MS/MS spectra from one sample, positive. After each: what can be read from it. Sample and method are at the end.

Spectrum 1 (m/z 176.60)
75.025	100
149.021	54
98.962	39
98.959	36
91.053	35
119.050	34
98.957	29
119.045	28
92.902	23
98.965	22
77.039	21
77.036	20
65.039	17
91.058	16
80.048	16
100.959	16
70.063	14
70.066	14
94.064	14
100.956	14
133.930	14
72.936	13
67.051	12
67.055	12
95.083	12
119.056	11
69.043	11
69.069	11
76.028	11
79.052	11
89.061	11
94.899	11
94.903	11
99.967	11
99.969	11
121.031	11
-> Unassigned. Elutes at 753 s.

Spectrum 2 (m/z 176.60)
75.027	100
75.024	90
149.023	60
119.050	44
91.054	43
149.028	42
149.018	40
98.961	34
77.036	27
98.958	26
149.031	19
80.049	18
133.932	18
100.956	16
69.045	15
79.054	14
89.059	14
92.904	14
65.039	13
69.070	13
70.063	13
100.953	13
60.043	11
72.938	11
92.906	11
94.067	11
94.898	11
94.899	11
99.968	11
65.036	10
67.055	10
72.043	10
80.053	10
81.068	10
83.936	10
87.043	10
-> No annotation. Elutes at 754 s.

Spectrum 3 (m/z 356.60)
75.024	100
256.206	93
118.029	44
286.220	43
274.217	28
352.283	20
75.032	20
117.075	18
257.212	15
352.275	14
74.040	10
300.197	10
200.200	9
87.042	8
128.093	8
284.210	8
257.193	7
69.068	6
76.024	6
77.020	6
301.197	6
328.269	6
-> Not annotated. Elutes at 754 s.

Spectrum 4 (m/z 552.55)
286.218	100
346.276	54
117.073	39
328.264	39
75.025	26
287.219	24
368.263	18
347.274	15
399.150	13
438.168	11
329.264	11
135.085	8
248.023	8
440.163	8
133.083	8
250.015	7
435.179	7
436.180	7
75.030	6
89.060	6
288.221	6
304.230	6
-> Small ions: 89.060 C4H9O2+. Elutes at 754 s.

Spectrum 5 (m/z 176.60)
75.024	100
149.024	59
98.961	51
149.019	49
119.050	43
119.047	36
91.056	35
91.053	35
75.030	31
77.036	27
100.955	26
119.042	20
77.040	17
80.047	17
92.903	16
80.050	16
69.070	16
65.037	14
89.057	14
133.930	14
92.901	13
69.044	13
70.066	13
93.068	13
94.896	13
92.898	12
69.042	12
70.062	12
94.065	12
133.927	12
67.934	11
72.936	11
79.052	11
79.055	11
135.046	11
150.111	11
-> Reads as inorganic or metal-containing ion. A better scan would help confirm this. Elutes at 755 s.

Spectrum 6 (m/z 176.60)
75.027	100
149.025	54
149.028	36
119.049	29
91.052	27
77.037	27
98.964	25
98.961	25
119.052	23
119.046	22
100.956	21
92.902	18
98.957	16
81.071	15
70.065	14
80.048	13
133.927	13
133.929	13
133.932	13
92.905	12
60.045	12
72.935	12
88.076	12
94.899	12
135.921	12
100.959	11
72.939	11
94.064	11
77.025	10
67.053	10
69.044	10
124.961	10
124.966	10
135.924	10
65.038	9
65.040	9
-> Reads as inorganic or metal-containing ion. A better scan would help confirm this. Elutes at 756 s.

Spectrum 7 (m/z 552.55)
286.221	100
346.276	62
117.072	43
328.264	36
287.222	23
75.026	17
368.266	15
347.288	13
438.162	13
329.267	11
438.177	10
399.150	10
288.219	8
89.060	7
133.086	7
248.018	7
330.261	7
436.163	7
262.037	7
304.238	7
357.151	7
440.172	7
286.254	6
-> Small ions: 133.086 C6H13O3+, 89.060 C4H9O2+. Elutes at 756 s.

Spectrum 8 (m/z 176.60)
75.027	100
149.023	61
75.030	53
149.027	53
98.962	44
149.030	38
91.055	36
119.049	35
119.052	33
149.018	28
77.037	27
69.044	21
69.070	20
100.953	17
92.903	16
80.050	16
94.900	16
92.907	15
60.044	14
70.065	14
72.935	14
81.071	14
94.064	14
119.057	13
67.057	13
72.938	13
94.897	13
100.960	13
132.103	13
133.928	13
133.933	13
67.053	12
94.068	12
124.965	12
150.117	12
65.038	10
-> Reads as inorganic or metal-containing ion. A better scan would help confirm this. Elutes at 756 s.

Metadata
Source given for the study: Water
Material: drinking water passive sampler extract
Method: in-house method, reversed-phase LC-HRMS
MassIVE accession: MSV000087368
